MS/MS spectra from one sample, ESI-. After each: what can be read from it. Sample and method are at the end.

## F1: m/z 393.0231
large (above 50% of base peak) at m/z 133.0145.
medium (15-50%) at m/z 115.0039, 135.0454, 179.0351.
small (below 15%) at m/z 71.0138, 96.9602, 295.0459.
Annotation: Low-mass fragments fit 115.0039 C4H3O4-, 71.0138 C3H3O2-. No formula scored well. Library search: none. CE 27.5.

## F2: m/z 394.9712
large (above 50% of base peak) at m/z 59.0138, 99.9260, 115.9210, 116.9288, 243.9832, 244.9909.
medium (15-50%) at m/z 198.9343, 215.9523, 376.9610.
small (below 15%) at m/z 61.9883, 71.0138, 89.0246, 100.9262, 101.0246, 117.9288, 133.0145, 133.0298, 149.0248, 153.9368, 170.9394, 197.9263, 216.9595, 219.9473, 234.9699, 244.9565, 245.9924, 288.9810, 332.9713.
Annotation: Likely inorganic or metal-containing ion. Estimated probability 0.80. CE 27.5.

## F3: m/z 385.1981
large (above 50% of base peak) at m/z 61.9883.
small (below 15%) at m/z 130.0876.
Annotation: Ion formula probably C18H29N2O7-. Estimated probability 0.53. CE 27.5.
Fragment ions: 130.0876 C6H12NO2-

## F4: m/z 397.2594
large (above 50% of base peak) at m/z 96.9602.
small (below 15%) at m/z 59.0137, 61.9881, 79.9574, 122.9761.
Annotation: Ion formula probably C22H37O6-. CE 27.5.

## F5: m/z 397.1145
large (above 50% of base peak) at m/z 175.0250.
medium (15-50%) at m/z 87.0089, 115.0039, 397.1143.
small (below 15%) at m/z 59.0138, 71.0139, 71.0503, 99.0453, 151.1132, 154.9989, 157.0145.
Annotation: Likely formula C18H22O10 ([M-H]-, ion C18H21O10-). Estimated probability 0.89. CE 27.5.
Fragment ions: 397.1143 precursor; 175.0250 C6H7O6-; 157.0145 C6H5O5-; 151.1132 C10H15O-; 115.0039 C4H3O4-; 99.0453 C5H7O2-; 87.0089 C3H3O3-; 71.0503 C4H7O-; 71.0139 C3H3O2-; 59.0138 C2H3O2-

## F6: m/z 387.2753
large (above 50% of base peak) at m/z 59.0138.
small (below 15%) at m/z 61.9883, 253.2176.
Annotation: Probably MG 16:1, C19H36O4, as [M+CH3COO]-. Estimated probability 0.78. CE 27.5.
Fragment ions: 253.2176 C16H29O2- (loss of C5H10O4); 59.0138 C2H3O2-

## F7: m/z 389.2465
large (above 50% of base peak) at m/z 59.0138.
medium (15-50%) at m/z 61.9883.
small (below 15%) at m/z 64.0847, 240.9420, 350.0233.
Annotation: Low-mass fragments fit 59.0138 C2H3O2-. Ranked ion formulas (unconfirmed): C19H37N2O4S- 0.19. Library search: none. CE 27.5.

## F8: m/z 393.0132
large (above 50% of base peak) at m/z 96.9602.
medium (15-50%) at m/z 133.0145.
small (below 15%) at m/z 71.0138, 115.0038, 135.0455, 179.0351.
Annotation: Low-mass fragments fit 115.0038 C4H3O4-. Ranked ion formulas (unconfirmed): C13H13O12S- 0.19. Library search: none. CE 27.5.

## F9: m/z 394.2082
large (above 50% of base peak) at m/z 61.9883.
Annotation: Ranked ion formulas (unconfirmed): C17H32NO9- 0.82. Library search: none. CE 27.5.

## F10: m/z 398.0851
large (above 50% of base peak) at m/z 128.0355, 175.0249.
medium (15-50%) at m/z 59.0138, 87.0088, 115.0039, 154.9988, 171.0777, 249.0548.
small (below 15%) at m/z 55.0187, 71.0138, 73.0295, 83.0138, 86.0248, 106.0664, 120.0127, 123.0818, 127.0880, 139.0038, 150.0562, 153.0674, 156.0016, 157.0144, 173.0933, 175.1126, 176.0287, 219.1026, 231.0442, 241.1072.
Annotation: Ranked ion formulas (unconfirmed): C16H20N3O5S2- 0.67. The first would be C16H21N3O5S2 as [M-H]-. Assuming C16H20N3O5S2-: main product ions: 249.0548 C8H13N2O5S-, 231.0442 C8H11N2O4S-, 219.1026 C13H15O3-, 175.1126 C12H15O-, 173.0933 C7H13N2O3-, 171.0777 C7H11N2O3-, 153.0674 C7H9N2O2-, 150.0562 C8H8NO2-, 128.0355 C5H6NO3-, 127.0880 C6H11N2O-, 123.0818 C8H11O-, 120.0127 C3H6NO2S-, 115.0039 C4H3O4-, 106.0664 C7H8N-, 87.0088 C3H3O3-, 86.0248 C3H4NO2-, 83.0138 C4H3O2-, 73.0295 C3H5O2-, 71.0138 C3H3O2-, 59.0138 C2H3O2-, 55.0187 C3H3O-. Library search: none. CE 27.5.

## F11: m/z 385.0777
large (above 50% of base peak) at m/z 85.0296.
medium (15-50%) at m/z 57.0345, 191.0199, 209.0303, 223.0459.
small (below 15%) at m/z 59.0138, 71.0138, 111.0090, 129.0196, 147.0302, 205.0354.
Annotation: [M-H]- of C16H18O11, probably O-Feruloylgalactaric acid, COc1cc(C=CC(=O)OC(C(=O)O)C(O)C(O)C(O)C(=O)O)ccc1O. Estimated probability 0.80. CE 27.5.
Fragment ions: 223.0459 C7H11O8- (loss of C9H6O3); 209.0303 C6H9O8- (loss of C10H8O3); 205.0354 C7H9O7- (loss of C9H8O4); 191.0199 C6H7O7- (loss of C10H10O4); 147.0302 C5H7O5-; 129.0196 C5H5O4-; 111.0090 C5H3O3-; 85.0296 C4H5O2-; 71.0138 C3H3O2-; 59.0138 C2H3O2- acetate or sugar cross-ring ion; 57.0345 C3H5O-
Candidates for C16H18O11 [M-H]-, with the chance of each: O-Feruloylgalactaric acid, COc1cc(C=CC(=O)OC(C(=O)O)C(O)C(O)C(O)C(=O)O)ccc1O, p=0.80; none of these, p=0.20

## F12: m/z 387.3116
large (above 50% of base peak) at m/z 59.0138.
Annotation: Ion formula probably C22H43O5-. Estimated probability 0.81. CE 27.5.
Fragment ions: 59.0138 C2H3O2-

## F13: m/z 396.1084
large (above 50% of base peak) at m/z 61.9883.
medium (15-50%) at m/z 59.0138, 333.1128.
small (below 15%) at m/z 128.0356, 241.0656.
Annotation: Ranked ion formulas (unconfirmed): C21H18NO7- 0.78; C13H22N3O9S- 0.17. Assuming C21H18NO7-: peaks explained: 128.0356 C5H6NO3-, 59.0138 C2H3O2-. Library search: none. CE 27.5.

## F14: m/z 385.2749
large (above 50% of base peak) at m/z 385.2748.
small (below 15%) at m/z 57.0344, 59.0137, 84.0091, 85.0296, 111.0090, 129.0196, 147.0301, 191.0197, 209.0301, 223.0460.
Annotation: Ion formula probably C25H37O3-. Estimated probability 0.71. CE 27.5.
Fragment ions: 385.2748 precursor; 111.0090 C5H3O3-; 85.0296 C4H5O2-; 59.0137 C2H3O2-; 57.0344 C3H5O-

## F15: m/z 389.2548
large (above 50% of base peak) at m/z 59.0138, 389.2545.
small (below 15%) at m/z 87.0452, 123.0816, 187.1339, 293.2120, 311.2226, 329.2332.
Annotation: Ion formula probably C20H37O7-. Estimated probability 0.75. CE 27.5.
Fragment ions: 389.2545 precursor; 329.2332 C18H33O5- (loss of C2H4O2); 311.2226 C18H31O4- (loss of C2H6O3); 293.2120 C18H29O3- (loss of C2H8O4); 187.1339 C10H19O3-; 123.0816 C8H11O-; 87.0452 C4H7O2-; 59.0138 C2H3O2-

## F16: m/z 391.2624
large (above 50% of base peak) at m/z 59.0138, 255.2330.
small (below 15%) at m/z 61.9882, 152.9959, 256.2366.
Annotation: Low-mass fragments fit 59.0138 C2H3O2-. Ranked ion formulas (unconfirmed): C27H35O2- 0.17; C20H40O5P- 0.14. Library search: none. CE 27.5.

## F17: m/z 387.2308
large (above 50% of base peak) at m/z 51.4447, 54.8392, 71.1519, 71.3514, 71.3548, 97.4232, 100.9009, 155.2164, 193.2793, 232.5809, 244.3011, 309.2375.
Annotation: Ion formula probably C21H36ClO4-. Some main peaks are unassigned, so the spectrum may be mixed. CE 27.5.

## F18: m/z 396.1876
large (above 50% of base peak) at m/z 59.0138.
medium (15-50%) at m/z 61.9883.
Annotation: Low-mass fragments fit 59.0138 C2H3O2-. Ranked ion formulas (unconfirmed): C16H30NO10- 0.86. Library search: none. CE 27.5.

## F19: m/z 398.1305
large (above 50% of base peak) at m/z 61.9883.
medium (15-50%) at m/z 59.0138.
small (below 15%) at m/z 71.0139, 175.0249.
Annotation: Ranked ion formulas (unconfirmed): C14H24NO12- 0.83. Assuming C14H24NO12-: peaks explained: 175.0249 C6H7O6-, 71.0139 C3H3O2-, 59.0138 C2H3O2-. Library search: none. CE 27.5.

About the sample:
Species named by the depositors: Carica papaya
Mass spectrometer: Q Exactive
Project: Reference metabolome of Carica papaya, several tissues, redundant spectra removed
